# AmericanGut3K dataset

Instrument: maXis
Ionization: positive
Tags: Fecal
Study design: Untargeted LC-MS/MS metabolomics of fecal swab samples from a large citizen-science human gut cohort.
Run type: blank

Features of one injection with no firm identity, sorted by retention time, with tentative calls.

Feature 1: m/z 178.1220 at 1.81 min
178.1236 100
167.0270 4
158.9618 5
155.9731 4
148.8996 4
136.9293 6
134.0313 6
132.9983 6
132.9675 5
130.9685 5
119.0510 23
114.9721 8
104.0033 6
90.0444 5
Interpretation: The ion is C11H16NO+. This scan alone may not settle the call.

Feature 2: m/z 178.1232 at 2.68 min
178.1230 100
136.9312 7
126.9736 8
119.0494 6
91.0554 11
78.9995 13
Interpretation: Ion formula probably C11H16NO+.

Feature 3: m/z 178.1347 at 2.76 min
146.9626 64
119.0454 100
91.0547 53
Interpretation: Ion formula probably C10H16N3+. This scan alone may not settle the call.

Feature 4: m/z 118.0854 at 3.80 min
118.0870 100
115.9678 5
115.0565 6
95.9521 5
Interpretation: Ion formula probably C5H12NO2+. This scan alone may not settle the call.

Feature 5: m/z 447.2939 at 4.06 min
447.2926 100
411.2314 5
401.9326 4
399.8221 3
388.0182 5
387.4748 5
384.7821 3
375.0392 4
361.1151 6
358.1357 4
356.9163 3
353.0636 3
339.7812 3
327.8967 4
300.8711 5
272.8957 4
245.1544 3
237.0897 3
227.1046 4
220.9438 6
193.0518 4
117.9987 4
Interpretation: Ion formula probably C21H44NaO8+. Another ion of the same compound would help confirm this.

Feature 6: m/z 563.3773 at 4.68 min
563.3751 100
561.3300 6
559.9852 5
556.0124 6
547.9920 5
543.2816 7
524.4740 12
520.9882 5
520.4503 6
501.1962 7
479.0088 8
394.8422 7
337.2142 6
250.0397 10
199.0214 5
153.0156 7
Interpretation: Ion formula probably C27H56NaO10+. Another ion of the same compound would help confirm this.

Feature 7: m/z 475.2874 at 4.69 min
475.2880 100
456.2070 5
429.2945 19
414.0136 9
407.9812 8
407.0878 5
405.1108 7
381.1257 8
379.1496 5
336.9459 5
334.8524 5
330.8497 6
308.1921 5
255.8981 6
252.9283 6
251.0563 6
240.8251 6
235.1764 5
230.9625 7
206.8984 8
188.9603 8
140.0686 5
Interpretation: Ion formula probably C28H43O4S+. This scan alone may not settle the call.

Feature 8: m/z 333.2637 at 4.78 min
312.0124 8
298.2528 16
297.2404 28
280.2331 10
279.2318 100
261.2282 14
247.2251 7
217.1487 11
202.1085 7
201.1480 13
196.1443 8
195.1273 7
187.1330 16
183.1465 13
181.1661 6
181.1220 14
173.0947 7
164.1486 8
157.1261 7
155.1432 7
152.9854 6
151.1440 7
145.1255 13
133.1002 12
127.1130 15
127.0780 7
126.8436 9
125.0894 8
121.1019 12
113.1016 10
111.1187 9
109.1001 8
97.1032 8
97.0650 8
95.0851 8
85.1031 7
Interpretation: Likely formula C18H36O5 ([M+H]+, ion C18H37O5+). Likely class: Fatty Acyls.
Fragment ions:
95.0851 C7H11+
97.0650 C6H9O+
109.1001 C8H13+
121.1019 C9H13+
133.1002 C10H13+
155.1432 C10H19O+
181.1220 C11H17O2+
187.1330 C10H19O3+
201.1480 C11H21O3+
247.2251 C14H31O3+ loss of C4H6O2
279.2318 C18H31O2+ loss of 3 H2O
297.2404 C18H33O3+ loss of 2 H2O
Ranked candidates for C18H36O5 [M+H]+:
Isophloionolic acid, O=C(O)CCCCCCCC(O)C(O)CCCCCCCCO, p=0.05
9,10,12-trihydroxyoctadecanoic acid, CCCCCCC(O)CC(O)C(O)CCCCCCCC(=O)O, p=0.05
9,10,13-trihydroxystearic acid, CCCCCC(O)CCC(O)C(O)CCCCCCCC(=O)O, p=0.03
none of these, p=0.87

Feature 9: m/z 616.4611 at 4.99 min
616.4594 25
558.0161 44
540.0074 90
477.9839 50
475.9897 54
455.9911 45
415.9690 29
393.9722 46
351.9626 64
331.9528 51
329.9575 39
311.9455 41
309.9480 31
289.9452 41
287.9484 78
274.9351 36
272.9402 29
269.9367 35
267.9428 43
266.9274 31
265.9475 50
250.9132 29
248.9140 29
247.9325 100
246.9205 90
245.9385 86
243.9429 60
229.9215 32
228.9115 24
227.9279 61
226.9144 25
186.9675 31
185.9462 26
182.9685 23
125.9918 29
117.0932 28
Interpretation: Ion formula probably C30H66NO11+. This scan alone may not settle the call. Some main peaks are unassigned, so the spectrum may be mixed.

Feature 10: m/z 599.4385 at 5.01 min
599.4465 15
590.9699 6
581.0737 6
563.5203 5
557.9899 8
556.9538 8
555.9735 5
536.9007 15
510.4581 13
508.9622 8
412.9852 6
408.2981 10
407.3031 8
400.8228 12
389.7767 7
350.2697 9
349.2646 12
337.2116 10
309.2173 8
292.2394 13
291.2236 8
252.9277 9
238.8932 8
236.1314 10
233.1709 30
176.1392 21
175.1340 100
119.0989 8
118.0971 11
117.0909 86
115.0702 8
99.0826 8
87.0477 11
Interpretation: Ion formula probably C30H63O11+.

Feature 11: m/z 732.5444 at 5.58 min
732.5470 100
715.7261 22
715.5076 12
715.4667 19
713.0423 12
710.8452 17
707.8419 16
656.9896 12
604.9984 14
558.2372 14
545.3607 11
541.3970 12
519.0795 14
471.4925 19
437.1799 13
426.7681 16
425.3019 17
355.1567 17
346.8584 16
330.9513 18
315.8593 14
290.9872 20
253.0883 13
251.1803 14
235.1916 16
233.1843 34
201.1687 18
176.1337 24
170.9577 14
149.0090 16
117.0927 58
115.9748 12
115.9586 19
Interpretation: Ion formula probably C36H78NO13+. This scan alone may not settle the call. Some main peaks are unassigned, so the spectrum may be mixed.

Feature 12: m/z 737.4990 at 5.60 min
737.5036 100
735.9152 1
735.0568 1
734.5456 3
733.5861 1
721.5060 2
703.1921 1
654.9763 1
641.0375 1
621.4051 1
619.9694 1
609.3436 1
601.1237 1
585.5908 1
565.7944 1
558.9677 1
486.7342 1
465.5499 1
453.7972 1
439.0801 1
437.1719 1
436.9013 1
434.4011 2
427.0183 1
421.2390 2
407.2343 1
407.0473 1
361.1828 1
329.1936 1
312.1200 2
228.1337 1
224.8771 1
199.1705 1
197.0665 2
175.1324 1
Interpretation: Ion formula probably C36H74NaO13+. Another ion of the same compound would help confirm this.

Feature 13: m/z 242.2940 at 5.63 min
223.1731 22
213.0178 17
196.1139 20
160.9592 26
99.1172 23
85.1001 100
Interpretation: No confident match or formula.

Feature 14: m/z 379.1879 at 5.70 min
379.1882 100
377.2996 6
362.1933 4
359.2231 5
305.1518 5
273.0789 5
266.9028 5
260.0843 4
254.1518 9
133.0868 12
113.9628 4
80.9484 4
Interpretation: Ion formula probably C22H28NaO4+. This scan alone may not settle the call.

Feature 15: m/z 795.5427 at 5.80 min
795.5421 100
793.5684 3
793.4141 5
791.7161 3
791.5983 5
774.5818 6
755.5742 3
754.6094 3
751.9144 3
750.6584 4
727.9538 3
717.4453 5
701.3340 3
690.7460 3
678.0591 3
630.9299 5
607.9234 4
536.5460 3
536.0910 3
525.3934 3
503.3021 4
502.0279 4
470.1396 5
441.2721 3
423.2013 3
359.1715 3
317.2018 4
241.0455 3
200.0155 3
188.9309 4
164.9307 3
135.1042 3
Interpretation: Ion formula probably C39H80NaO14+. Another ion of the same compound would help confirm this.

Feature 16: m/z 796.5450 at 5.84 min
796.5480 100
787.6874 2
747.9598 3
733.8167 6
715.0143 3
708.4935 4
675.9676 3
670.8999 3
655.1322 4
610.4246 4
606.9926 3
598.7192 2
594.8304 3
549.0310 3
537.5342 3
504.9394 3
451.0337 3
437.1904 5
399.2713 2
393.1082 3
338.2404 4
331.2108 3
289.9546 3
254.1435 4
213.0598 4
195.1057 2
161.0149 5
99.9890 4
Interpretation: Ion formula probably C42H80NNaO9P+. Another ion of the same compound would help confirm this.
